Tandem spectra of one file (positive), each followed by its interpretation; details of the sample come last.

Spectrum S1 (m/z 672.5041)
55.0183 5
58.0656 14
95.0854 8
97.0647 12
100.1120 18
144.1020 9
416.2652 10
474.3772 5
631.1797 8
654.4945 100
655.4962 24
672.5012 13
Neutral losses: H2O to 654.4945. Tentative formulas, best first: C37H70NO9+, score 0.87. The first would be C37H69NO9 as [M+H]+. If C37H70NO9+: fragment formulas: 654.4945 C37H68NO8+, 474.3772 C26H52NO6+, 416.2652 C21H38NO7+, 144.1020 C7H14NO2+, 100.1120 C6H14N+, 97.0647 C6H9O+, 95.0854 C7H11+, 58.0656 C3H8N+, 55.0183 C3H3O+. Elutes at 4.9 min.

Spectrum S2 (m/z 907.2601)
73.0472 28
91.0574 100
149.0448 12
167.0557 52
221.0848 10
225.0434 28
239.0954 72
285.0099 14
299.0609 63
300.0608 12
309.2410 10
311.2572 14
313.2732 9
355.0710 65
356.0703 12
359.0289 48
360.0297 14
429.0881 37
Reads as siloxane background ion. Elutes at 6.3 min.

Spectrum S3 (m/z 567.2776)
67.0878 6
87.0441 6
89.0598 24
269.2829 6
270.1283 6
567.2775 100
C27H44NaO11+; most likely C27H44O11 as [M+Na]+. No structure assigned. This ion alone may not settle the call. Elutes at 3.0 min.
Fragment ions: m/z 87.0441 C4H7O2+; m/z 89.0598 C4H9O2+; m/z 269.2829 C18H37O+; m/z 567.2775 C27H44NaO11+ (precursor)

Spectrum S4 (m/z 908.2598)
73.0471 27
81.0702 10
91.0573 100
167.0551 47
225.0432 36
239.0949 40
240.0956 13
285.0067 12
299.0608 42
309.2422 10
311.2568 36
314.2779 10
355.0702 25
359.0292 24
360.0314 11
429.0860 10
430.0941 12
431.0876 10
Reads as siloxane background ion. Elutes at 6.3 min.

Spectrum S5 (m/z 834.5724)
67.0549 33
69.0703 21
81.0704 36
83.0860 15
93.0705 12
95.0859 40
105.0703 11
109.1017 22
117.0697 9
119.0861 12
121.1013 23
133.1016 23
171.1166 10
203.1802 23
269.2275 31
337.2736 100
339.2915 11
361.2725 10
C47H80NO11+; most likely C47H76O11 as [M+NH4]+. No structure assigned. Elutes at 6.4 min.
Fragment ions: m/z 67.0549 C5H7+; m/z 69.0703 C5H9+; m/z 81.0704 C6H9+; m/z 83.0860 C6H11+; m/z 93.0705 C7H9+; m/z 95.0859 C7H11+; m/z 105.0703 C8H9+; m/z 109.1017 C8H13+; m/z 117.0697 C9H9+; m/z 119.0861 C9H11+; m/z 121.1013 C9H13+; m/z 133.1016 C10H13+; m/z 171.1166 C13H15+; m/z 203.1802 C15H23+; m/z 269.2275 C20H29+; m/z 337.2736 C21H37O3+; m/z 361.2725 C23H37O3+

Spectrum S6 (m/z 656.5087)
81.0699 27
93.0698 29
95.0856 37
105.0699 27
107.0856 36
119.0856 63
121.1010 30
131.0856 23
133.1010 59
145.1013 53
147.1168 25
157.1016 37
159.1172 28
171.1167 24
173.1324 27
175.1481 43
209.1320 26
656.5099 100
Best ion formula, uncertain: C37H70NO8+. Elutes at 6.0 min.
Fragment ions: m/z 81.0699 C6H9+; m/z 93.0698 C7H9+; m/z 95.0856 C7H11+; m/z 105.0699 C8H9+; m/z 107.0856 C8H11+; m/z 119.0856 C9H11+; m/z 121.1010 C9H13+; m/z 131.0856 C10H11+; m/z 133.1010 C10H13+; m/z 145.1013 C11H13+; m/z 147.1168 C11H15+; m/z 157.1016 C12H13+; m/z 159.1172 C12H15+; m/z 171.1167 C13H15+; m/z 173.1324 C13H17+; m/z 175.1481 C13H19+; m/z 209.1320 C16H17+; m/z 656.5099 C37H70NO8+ (precursor)

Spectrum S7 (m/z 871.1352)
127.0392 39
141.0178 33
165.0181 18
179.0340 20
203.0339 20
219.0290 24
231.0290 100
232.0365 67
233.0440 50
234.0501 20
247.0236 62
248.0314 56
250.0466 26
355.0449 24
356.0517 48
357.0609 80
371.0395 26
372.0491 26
[M+H]+ of C42H30O21; a weak lead is Oc1cc(O)cc(Oc2c(O)cc(O)cc2Oc2c(O)cc(Oc3c(O)cc(O)cc3Oc3c(O)cc(Oc4c(O)cc(O)c(-c5c(O)cc(O)cc5O)c4O)cc3O)cc2O)c1 or something close to it. Elutes at 3.2 min.
Fragment ions: m/z 127.0392 C6H7O3+; m/z 141.0178 C6H5O4+; m/z 165.0181 C8H5O4+; m/z 179.0340 C9H7O4+; m/z 203.0339 C11H7O4+; m/z 219.0290 C11H7O5+; m/z 231.0290 C12H7O5+; m/z 232.0365 C12H8O5+•; m/z 233.0440 C12H9O5+; m/z 247.0236 C12H7O6+; m/z 248.0314 C12H8O6+•; m/z 250.0466 C12H10O6+•; m/z 355.0449 C18H11O8+; m/z 356.0517 C18H12O8+•; m/z 357.0609 C18H13O8+; m/z 371.0395 C18H11O9+; m/z 372.0491 C18H12O9+•

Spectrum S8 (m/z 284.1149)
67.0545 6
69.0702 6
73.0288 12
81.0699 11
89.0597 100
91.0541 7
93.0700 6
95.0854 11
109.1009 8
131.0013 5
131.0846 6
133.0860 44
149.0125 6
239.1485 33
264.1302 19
Low-mass fragments fit 131.0846 C10H11+, 109.1009 C8H13+, 95.0854 C7H11+, 93.0700 C7H9+, 91.0541 C7H7+, 89.0597 C4H9O2+, 81.0699 C6H9+, 73.0288 C3H5O2+, 69.0702 C5H9+, 67.0545 C5H7+. Commonly read as 89.0597 (polyethylene glycol unit), though other structures fit. Elutes at 4.0 min.

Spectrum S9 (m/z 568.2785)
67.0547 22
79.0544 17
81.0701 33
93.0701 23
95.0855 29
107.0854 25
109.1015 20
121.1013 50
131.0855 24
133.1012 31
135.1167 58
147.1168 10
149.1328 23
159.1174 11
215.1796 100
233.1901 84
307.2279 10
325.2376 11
A weak lead: SQMG 16:3, C25H42O11S, [M+NH4]+. Elutes at 3.6 min.
Fragment ions: m/z 67.0547 C5H7+; m/z 79.0544 C6H7+; m/z 81.0701 C6H9+; m/z 93.0701 C7H9+; m/z 95.0855 C7H11+; m/z 107.0854 C8H11+; m/z 109.1015 C8H13+; m/z 121.1013 C9H13+; m/z 131.0855 C10H11+; m/z 133.1012 C10H13+; m/z 135.1167 C10H15+; m/z 147.1168 C11H15+; m/z 149.1328 C11H17+; m/z 159.1174 C12H15+; m/z 215.1796 C16H23+; m/z 233.1901 C16H25O+; m/z 307.2279 C19H31O3+; m/z 325.2376 C19H33O4+

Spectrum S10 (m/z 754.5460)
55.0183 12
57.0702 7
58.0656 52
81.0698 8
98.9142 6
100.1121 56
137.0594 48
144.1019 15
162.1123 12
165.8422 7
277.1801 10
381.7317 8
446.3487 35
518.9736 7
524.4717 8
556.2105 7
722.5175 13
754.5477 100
Tentative formulas, best first: C42H76NO10+, score 0.60. The first would be C42H75NO10 as [M+H]+. If C42H76NO10+: assigned ions: 722.5175 C41H72NO9+, 446.3487 C24H48NO6+, 277.1801 C17H25O3+, 162.1123 C7H16NO3+, 144.1019 C7H14NO2+, 137.0594 C8H9O2+, 100.1121 C6H14N+, 81.0698 C6H9+, 58.0656 C3H8N+, 57.0702 C4H9+, 55.0183 C3H3O+. Elutes at 5.8 min.

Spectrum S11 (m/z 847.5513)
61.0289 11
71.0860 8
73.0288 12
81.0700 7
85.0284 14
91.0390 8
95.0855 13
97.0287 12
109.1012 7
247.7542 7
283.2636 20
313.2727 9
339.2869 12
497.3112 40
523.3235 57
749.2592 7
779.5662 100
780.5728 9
Low-mass fragments fit 109.1012 C8H13+, 97.0287 C5H5O2+, 95.0855 C7H11+, 91.0390 C3H7O3+, 85.0284 C4H5O2+, 81.0700 C6H9+, 73.0288 C3H5O2+, 71.0860 C5H11+, 61.0289 C2H5O2+. Elutes at 7.4 min.

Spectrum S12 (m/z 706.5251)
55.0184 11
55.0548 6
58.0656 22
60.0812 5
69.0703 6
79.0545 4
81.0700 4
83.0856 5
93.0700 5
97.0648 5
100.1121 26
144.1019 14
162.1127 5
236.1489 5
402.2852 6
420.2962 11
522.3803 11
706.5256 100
Tentative formulas, best first: C41H72NO8+, score 0.70. The first would be C41H71NO8 as [M+H]+. If C41H72NO8+: peaks explained: 522.3803 C30H52NO6+, 420.2962 C21H42NO7+, 402.2852 C21H40NO6+, 236.1489 C10H22NO5+, 162.1127 C7H16NO3+, 144.1019 C7H14NO2+, 100.1121 C6H14N+, 97.0648 C6H9O+, 93.0700 C7H9+, 83.0856 C6H11+, 81.0700 C6H9+, 79.0545 C6H7+, 69.0703 C5H9+, 60.0812 C3H10N+, 58.0656 C3H8N+, 55.0548 C4H7+, 55.0184 C3H3O+. Elutes at 5.1 min.

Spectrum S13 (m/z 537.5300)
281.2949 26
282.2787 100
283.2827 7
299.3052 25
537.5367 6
[M+H]+ of C34H68N2O2; a weak lead is N-[2-(hexadecanoylamino)ethyl]hexadecanamide, CCCCCCCCCCCCCCCC(=O)NCCNC(=O)CCCCCCCCCCCCCCC or something close to it. Likely class: Fatty Acyls. Elutes at 6.0 min.
Fragment ions: m/z 281.2949 C18H37N2+; m/z 282.2787 C18H36NO+; m/z 299.3052 C18H39N2O+; m/z 537.5367 C34H69N2O2+ (precursor)
Possible structures for C34H68N2O2 [M+H]+ (probability): 68% N-[2-(hexadecanoylamino)ethyl]hexadecanamide, CCCCCCCCCCCCCCCC(=O)NCCNC(=O)CCCCCCCCCCCCCCC; 32% not listed

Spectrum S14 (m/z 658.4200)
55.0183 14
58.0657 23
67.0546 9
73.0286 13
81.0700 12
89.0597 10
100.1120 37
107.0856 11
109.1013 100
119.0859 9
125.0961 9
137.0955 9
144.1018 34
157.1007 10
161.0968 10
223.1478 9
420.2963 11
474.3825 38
Low-mass fragments fit 157.1007 C12H13+, 119.0859 C9H11+, 109.1013 C8H13+, 107.0856 C8H11+, 100.1120 C6H14N+, 89.0597 C4H9O2+, 81.0700 C6H9+, 73.0286 C3H5O2+, 67.0546 C5H7+, 58.0657 C3H8N+, 55.0183 C3H3O+. Tentative formulas, best first: C38H61NO6P+, score 0.10. Elutes at 5.6 min.

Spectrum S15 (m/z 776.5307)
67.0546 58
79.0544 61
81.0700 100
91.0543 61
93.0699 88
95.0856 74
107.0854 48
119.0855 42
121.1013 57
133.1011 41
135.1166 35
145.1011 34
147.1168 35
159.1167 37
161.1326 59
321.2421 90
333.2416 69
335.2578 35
Low-mass fragments fit 161.1326 C12H17+, 159.1167 C12H15+, 147.1168 C11H15+, 145.1011 C11H13+, 135.1166 C10H15+, 133.1011 C10H13+, 121.1013 C9H13+, 119.0855 C9H11+, 107.0854 C8H11+, 95.0856 C7H11+, 93.0699 C7H9+, 91.0543 C7H7+, 81.0700 C6H9+, 79.0544 C6H7+, 67.0546 C5H7+. Commonly read as 91.0543 (benzyl or tropylium), though other structures fit. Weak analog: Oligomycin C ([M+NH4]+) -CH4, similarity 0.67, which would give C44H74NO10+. Elutes at 6.0 min.

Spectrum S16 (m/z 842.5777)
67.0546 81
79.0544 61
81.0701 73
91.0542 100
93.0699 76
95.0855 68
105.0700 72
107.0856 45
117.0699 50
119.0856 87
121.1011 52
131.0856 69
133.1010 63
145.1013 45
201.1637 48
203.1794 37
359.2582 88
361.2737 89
Low-mass fragments fit 145.1013 C11H13+, 133.1010 C10H13+, 131.0856 C10H11+, 121.1011 C9H13+, 119.0856 C9H11+, 117.0699 C9H9+, 107.0856 C8H11+, 105.0700 C8H9+, 95.0855 C7H11+, 93.0699 C7H9+, 91.0542 C7H7+, 81.0701 C6H9+, 79.0544 C6H7+, 67.0546 C5H7+. Commonly read as 91.0542 (benzyl or tropylium), though other structures fit. Elutes at 6.3 min.

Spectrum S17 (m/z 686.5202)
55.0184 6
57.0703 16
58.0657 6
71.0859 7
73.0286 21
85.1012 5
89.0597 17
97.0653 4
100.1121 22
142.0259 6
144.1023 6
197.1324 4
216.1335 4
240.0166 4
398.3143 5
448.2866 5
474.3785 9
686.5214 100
Low-mass fragments fit 144.1023 C7H14NO2+, 100.1121 C6H14N+, 97.0653 C6H9O+, 89.0597 C4H9O2+, 85.1012 C6H13+, 73.0286 C3H5O2+, 71.0859 C5H11+, 58.0657 C3H8N+, 57.0703 C4H9+, 55.0184 C3H3O+. Commonly read as 89.0597 (polyethylene glycol unit), though other structures fit. Elutes at 5.4 min.

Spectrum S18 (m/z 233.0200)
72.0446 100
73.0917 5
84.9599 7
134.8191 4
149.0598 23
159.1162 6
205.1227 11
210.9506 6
No annotation. Elutes at 3.2 min.

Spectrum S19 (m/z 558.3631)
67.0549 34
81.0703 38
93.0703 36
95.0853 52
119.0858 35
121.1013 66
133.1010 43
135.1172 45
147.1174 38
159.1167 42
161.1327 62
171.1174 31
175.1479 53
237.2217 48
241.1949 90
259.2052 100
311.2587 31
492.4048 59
Tentative formulas, best first: C29H52NO9+, score 0.65. If C29H52NO9+: assigned ions: 311.2587 C19H35O3+, 259.2052 C18H27O+, 241.1949 C18H25+, 237.2217 C16H29O+, 175.1479 C13H19+, 171.1174 C13H15+, 161.1327 C12H17+, 159.1167 C12H15+, 147.1174 C11H15+, 135.1172 C10H15+, 133.1010 C10H13+, 121.1013 C9H13+, 119.0858 C9H11+, 95.0853 C7H11+, 93.0703 C7H9+, 81.0703 C6H9+, 67.0549 C5H7+. Elutes at 4.0 min.

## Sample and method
Source given for the study: environmental samples
Acquired on: Q Exactive
Preparation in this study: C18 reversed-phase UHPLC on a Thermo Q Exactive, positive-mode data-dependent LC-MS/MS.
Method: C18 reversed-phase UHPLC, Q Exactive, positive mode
Data set: EMP 500 Metabolomics
